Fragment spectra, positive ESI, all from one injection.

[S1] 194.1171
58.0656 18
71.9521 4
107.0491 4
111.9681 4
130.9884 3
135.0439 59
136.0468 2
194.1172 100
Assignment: [M]+ of C11H16NO2; best candidate, uncertain: (4-carboxyphenyl)methyl-trimethylazanium, C[N+](C)(C)Cc1ccc(C(=O)O)cc1. Confidence 0.57. Observed at 358 s.
Fragment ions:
  194.1172: precursor
  135.0439: C8H7O2+
  107.0491: C7H7O+
  58.0656: C3H8N+
Ranked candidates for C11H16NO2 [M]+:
  57% (4-carboxyphenyl)methyl-trimethylazanium, C[N+](C)(C)Cc1ccc(C(=O)O)cc1
  6% (3-carboxyphenyl)methyl-trimethylazanium, C[N+](C)(C)Cc1cccc(C(=O)O)c1
  37% not listed

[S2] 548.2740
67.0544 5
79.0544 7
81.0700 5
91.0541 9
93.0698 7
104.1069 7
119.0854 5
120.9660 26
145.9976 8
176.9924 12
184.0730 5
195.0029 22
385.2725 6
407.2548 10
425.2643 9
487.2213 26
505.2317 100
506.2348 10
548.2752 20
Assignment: Likely the lipid LPE 22:6 (C27H44NO7P, [M+Na]+). Confidence 0.76. Observed at 360 s.
Fragment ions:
  548.2752: precursor
  505.2317: C25H39NaO7P+
  487.2213: C25H37NaO6P+
  407.2548: C25H36NaO3+
  195.0029: C3H9NaO6P+
  176.9924: C3H7NaO5P+
  145.9976: C2H6NNaO3P+
  119.0854: C9H11+
  104.1069: C5H14NO+
  93.0698: C7H9+
  91.0541: C7H7+
  81.0700: C6H9+
  79.0544: C6H7+
  67.0544: C5H7+

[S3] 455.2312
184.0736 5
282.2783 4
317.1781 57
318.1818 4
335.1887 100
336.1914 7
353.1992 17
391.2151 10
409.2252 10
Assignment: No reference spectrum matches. Tentative formulas, best first: C21H35N4O5S+ (score 0.29, explains 97%). Observed at 356 s.

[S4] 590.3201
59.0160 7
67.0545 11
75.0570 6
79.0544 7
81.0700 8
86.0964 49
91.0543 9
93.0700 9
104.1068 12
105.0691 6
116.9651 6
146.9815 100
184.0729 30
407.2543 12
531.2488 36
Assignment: Tentatively the lipid LPC 22:6 (C30H50NO7P, [M+Na]+). Confidence 0.58. Observed at 359 s.
Fragment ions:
  531.2488: C27H41NaO7P+
  146.9815: C2H5NaO4P+
  105.0691: C8H9+
  104.1068: C5H14NO+
  93.0700: C7H9+
  91.0543: C7H7+
  86.0964: C5H12N+
  81.0700: C6H9+
  79.0544: C6H7+
  67.0545: C5H7+

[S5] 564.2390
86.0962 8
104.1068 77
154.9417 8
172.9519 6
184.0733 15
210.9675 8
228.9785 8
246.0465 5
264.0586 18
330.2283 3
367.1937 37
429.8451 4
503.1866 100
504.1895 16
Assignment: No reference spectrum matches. No formula scored well. Low-mass fragments fit 104.1068 C5H14NO+, 86.0962 C5H12N+. Observed at 360 s.

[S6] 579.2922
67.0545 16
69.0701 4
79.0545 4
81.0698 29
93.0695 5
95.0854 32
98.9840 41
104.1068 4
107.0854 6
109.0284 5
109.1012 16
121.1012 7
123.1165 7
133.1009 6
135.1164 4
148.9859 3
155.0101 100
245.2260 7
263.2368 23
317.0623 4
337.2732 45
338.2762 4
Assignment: Tentative composition C27H48O11P+. Likely class: Glycerophospholipids. Confidence 0.81. Observed at 351 s.
Fragment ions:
  337.2732: C21H37O3+
  317.0623: C9H18O10P+
  263.2368: C18H31O+
  245.2260: C18H29+
  155.0101: C3H8O5P+
  135.1164: C10H15+
  133.1009: C10H13+
  123.1165: C9H15+
  121.1012: C9H13+
  109.1012: C8H13+
  109.0284: C6H5O2+
  107.0854: C8H11+
  98.9840: H4O4P+
  95.0854: C7H11+
  93.0695: C7H9+
  81.0698: C6H9+
  79.0545: C6H7+
  69.0701: C5H9+
  67.0545: C5H7+

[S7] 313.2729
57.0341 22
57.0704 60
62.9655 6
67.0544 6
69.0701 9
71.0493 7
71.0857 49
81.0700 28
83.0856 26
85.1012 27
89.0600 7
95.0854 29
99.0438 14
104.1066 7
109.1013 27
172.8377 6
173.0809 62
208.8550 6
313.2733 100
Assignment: Tentative composition C19H37O3+. Confidence 0.53. Observed at 360 s.
Fragment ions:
  313.2733: precursor
  109.1013: C8H13+
  99.0438: C5H7O2+
  95.0854: C7H11+
  85.1012: C6H13+
  83.0856: C6H11+
  81.0700: C6H9+
  71.0857: C5H11+
  71.0493: C4H7O+
  69.0701: C5H9+
  67.0544: C5H7+
  57.0704: C4H9+
  57.0341: C3H5O+

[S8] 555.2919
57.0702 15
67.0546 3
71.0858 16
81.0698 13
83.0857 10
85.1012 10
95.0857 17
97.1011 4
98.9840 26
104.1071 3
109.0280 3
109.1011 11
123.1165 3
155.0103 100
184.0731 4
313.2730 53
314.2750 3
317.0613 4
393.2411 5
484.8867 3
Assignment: Likely the lipid LPI 16:0 (C25H49O12P, [M+H-H2O]+). Confidence 0.82. Observed at 364 s.
Fragment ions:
  393.2411: C19H38O6P+
  313.2730: C19H37O3+
  155.0103: C3H8O5P+
  109.1011: C8H13+
  98.9840: H4O4P+
  95.0857: C7H11+
  85.1012: C6H13+
  83.0857: C6H11+
  81.0698: C6H9+
  71.0858: C5H11+
  57.0702: C4H9+

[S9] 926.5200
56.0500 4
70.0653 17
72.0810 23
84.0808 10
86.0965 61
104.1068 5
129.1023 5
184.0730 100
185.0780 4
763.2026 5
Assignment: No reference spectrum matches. No formula scored well. Low-mass fragments fit 86.0965 C5H12N+, 84.0808 C5H10N+, 72.0810 C4H10N+, 70.0653 C4H8N+. Observed at 352 s.

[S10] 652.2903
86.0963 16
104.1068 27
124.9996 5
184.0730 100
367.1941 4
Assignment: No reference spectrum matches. No formula scored well. Low-mass fragments fit 104.1068 C5H14NO+, 86.0963 C5H12N+. Observed at 363 s.

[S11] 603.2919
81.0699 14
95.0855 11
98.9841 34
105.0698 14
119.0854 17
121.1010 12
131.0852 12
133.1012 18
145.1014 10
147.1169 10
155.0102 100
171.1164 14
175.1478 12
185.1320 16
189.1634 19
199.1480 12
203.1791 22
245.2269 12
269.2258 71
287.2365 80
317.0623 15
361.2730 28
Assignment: Tentative composition C29H48O11P+. Confidence 0.69. Observed at 353 s.
Fragment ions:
  361.2730: C23H37O3+
  317.0623: C9H18O10P+
  287.2365: C20H31O+
  269.2258: C20H29+
  245.2269: C18H29+
  203.1791: C15H23+
  199.1480: C15H19+
  189.1634: C14H21+
  185.1320: C14H17+
  175.1478: C13H19+
  171.1164: C13H15+
  155.0102: C3H8O5P+
  147.1169: C11H15+
  145.1014: C11H13+
  133.1012: C10H13+
  131.0852: C10H11+
  121.1010: C9H13+
  119.0854: C9H11+
  105.0698: C8H9+
  98.9841: H4O4P+
  95.0855: C7H11+
  81.0699: C6H9+

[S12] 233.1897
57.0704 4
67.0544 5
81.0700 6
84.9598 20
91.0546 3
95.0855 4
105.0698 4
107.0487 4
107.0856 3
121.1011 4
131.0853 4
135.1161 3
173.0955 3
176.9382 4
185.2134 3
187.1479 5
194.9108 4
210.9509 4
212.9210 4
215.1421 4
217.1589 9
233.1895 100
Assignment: Tentative composition C16H25O+. Confidence 0.84. Observed at 351 s.
Fragment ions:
  233.1895: precursor
  217.1589: C15H21O+
  187.1479: C14H19+
  135.1161: C10H15+
  131.0853: C10H11+
  121.1011: C9H13+
  107.0856: C8H11+
  107.0487: C7H7O+
  105.0698: C8H9+
  95.0855: C7H11+
  91.0546: C7H7+
  81.0700: C6H9+
  67.0544: C5H7+
  57.0704: C4H9+
Ranked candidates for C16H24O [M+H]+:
  27% 1-(2,6,6-Trimethyl-2-cyclohexen-1-yl)-1,6-heptadien-3-one, C=CCCC(=O)C=CC1C(C)=CCCC1(C)C
  73% not listed

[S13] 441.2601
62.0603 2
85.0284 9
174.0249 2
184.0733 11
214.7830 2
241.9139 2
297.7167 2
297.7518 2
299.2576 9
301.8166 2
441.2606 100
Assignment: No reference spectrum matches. No formula scored well. Low-mass fragments fit 85.0284 C4H5O2+, 62.0603 C2H8NO+. Observed at 352 s.

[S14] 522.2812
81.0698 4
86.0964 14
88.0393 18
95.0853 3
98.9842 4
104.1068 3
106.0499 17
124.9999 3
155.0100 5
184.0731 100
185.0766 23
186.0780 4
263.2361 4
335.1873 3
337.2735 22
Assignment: Likely the lipid LPS 18:2 (C24H44NO9P, [M+H]+). This scan alone may not settle the call. Confidence 0.81. Observed at 357 s.
Fragment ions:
  337.2735: C21H37O3+
  184.0731: C5H15NO4P+
  155.0100: C3H8O5P+
  106.0499: C3H8NO3+
  88.0393: C3H6NO2+
  86.0964: C5H12N+
  81.0698: C6H9+

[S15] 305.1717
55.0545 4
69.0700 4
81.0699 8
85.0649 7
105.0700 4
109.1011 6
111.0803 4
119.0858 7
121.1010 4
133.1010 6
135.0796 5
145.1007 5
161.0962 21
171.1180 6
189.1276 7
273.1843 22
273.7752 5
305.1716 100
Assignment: Likely formula C16H26O4 ([M+Na]+, ion C16H26NaO4+). Confidence 0.76. Observed at 351 s.
Fragment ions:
  305.1716: precursor
  189.1276: C13H17O+
  161.0962: C11H13O+
  145.1007: C11H13+
  135.0796: C9H11O+
  133.1010: C10H13+
  121.1010: C9H13+
  119.0858: C9H11+
  111.0803: C7H11O+
  109.1011: C8H13+
  105.0700: C8H9+
  85.0649: C5H9O+
  81.0699: C6H9+
  69.0700: C5H9+
  55.0545: C4H7+

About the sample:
Species: Mus musculus
Mass spectrometer: Q Exactive
Preparation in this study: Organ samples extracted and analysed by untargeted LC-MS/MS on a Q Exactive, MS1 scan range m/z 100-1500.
Sex: female
Material: heart
Dataset: ABX 3D Mouse Plates 22-28
